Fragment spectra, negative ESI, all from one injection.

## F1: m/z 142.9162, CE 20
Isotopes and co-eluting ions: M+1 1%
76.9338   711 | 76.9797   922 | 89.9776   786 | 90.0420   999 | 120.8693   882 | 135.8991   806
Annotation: Reads as inorganic or metal-containing ion. Estimated probability 0.65. Elutes at 8.0 min.

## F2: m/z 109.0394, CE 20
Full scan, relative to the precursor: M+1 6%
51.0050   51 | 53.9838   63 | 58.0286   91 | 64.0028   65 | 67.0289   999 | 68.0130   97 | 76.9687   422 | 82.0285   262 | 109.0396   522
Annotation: Precursor loses HCN to 82.0285, C2H2O to 67.0289. Elutes at 7.8 min.

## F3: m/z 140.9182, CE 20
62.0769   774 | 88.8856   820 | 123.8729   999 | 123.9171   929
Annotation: Reads as inorganic or metal-containing ion. Estimated probability 0.65. Elutes at 7.7 min.

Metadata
Mass spectrometer: Q Exactive
Run details: method: HILIC negative mode; run type: pooled QC; chromatography: HILIC; SeQuant ZIC- pHILIC (150 x 2.1mm,5um); material: Bacterial cells
Dataset: Homarine catabolism: Ruegeria pomeroyi DSS-3 comparative metabolomics under homarine and glucose supported growth
Repository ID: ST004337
